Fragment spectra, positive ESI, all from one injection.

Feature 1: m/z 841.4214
473.3289|1.000 C29H45O5+; 455.3142|0.599; 187.1493|0.349 C14H19+; 474.3282|0.313; 409.3137|0.232 C28H41O2+; 427.3268|0.217; 437.3067|0.188 C29H41O3+; 393.3157|0.173 C28H41O+; 419.2970|0.171 C29H39O2+; 141.0189|0.164 C6H5O4+
-> Best ion formula, uncertain: C42H65O17+. RT = 4.3 min

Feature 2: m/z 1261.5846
453.3364|1.000 C30H45O3+; 145.0502|0.805 C6H9O4+; 435.3265|0.790 C30H43O2+; 423.3272|0.299 C29H43O2+; 454.3416|0.296; 407.3328|0.260 C29H43O+; 597.3764|0.252; 436.3299|0.244; 395.2946|0.182 C27H39O2+; 615.3884|0.170
-> [M+H-2H2O]+ of C60H96O30; a weak lead is Ladyginoside D, CC1(C)CCC2(C(=O)OC3OC(COC4OC(CO)C(OC5OC(CO)C(O)C(O)C5O)C(O)C4O)C(O)C(O)C3O)CCC3(C)C(=CCC4C5(C)CCC(OC6OC(C(=O)O)C(OC7OC(CO)C(O)C(O)C7O)C(O)C6O)C(C)(CO)C5CCC43C)C2C1 or something close to it. RT = 4.3 min

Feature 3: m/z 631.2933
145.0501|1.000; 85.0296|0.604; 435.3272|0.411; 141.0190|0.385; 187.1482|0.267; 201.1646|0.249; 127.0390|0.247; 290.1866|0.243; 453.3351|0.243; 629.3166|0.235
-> Small ions: 85.0296 C4H5O2+. No formula scored well. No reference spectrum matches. RT = 4.3 min

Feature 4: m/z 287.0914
153.0548|1.000 C8H9O3+; 138.0328|0.273 C7H6O3+•; 161.0592|0.098; 162.0648|0.084; 154.0582|0.084; 137.0608|0.078 C8H9O2+; 147.0447|0.054 C9H7O2+; 135.0444|0.052 C8H7O2+; 177.0527|0.051; 95.0897|0.046
-> Ion C16H15O5+, likely [M+H]+ of C16H14O5; structure open. RT = 4.3 min.
Candidates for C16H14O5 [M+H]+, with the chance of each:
- Nissolin, COc1c(O)ccc2c1OC1c3ccc(O)cc3OCC21, p=0.18
- Kushenin, COc1cc2c(cc1O)OC1c3ccc(O)cc3OCC21, p=0.05
- Vesticarpan, COc1ccc2c(c1O)OC1c3ccc(O)cc3OCC21, p=0.04
- other, p=0.73

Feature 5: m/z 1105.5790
457.3685|1.000 C30H49O3+; 439.3581|0.917 C30H47O2+; 421.3481|0.603 C30H45O+; 147.0662|0.516 C6H11O4+; 129.0553|0.495 C6H9O3+; 458.3719|0.328; 141.0192|0.300 C6H5O4+; 603.4258|0.279; 440.3606|0.277; 585.4159|0.192
-> [M+H]+ of C54H88O23; a weak lead is CC1OC(OC2C(OC3C(OC4CCC5(C)C(CCC6(C)C5CC=C5C7CC(C)(CO)CC(OC8OC(C)C(O)C(O)C8O)C7(C)CCC56C)C4(C)CO)OC(C(=O)O)C(O)C3O)OC(CO)C(O)C2O)C(O)C(O)C1O or something close to it. RT = 4.3 min.
Candidates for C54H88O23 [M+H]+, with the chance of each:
- Primulic acid, CC1OC(OC2C(OC3CCC4(C)C(CCC5(C)C4CC=C4C6CC(C)(C)CCC6(CO)C(O)CC45C)C3(C)C)OC(C(=O)O)C(OC3OC(COC4OC(CO)C(O)C(O)C4O)C(O)C(O)C3O)C2O)C(O)C(O)C1O, p=0.08
- CC1OC(OC2C(OC3C(OC4CCC5(C)C(CCC6(C)C5CC=C5C7CC(C)(CO)CC(OC8OC(C)C(O)C(O)C8O)C7(C)CCC56C)C4(C)CO)OC(C(=O)O)C(O)C3O)OC(CO)C(O)C2O)C(O)C(O)C1O, p=0.03
- CC1OC(OC2C(OC3OC(CO)C(O)C(O)C3OC3OC(CO)C(O)C(O)C3O)OC(C(=O)OC3CCC4(C)C(CCC5(C)C4CC=C4C6CC(C)(C)CCC6(CO)C(O)CC45C)C3(C)C)C(O)C2O)C(O)C(O)C1O, p=0.03
- other, p=0.86

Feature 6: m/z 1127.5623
1127.5608|1.000 C54H88NaO23+ (precursor); 354.1796|0.182; 226.1205|0.123 C12H18O4+•; 507.1331|0.095; 207.0655|0.073 C11H11O4+; 598.3085|0.062; 243.1455|0.045; 177.0551|0.044 C10H9O3+; 373.1869|0.036; 952.4529|0.030
-> Best ion formula, uncertain: C54H88NaO23+. RT = 4.3 min

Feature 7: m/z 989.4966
469.3309|1.000; 487.3417|0.589 C30H47O5+; 470.3351|0.470; 451.3205|0.348 C30H43O3+; 441.3364|0.276 C29H45O3+; 423.3258|0.213 C29H43O2+; 439.3222|0.198 C29H43O3+; 488.3477|0.193; 163.0603|0.152 C6H11O5+; 147.0660|0.145 C6H11O4+
-> Ion C48H77O21+, likely [M+H]+ of C48H76O21; structure open. RT = 4.3 min

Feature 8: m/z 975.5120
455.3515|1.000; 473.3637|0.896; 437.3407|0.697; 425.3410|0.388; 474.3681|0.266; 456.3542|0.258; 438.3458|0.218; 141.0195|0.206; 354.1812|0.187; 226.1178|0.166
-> Composition C48H79O20+; not identified further. This scan alone may not settle the call. RT = 4.3 min

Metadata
Organism: Ceratotherium simum simum
Acquired on: maXis
Study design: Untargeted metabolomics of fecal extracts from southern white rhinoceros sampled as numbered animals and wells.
Material: feces
Extract: methanol
Method: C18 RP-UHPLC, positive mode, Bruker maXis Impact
Title: SD Zoo - TheWilds - Maxis
Keywords: Rhino, fecal
Accession: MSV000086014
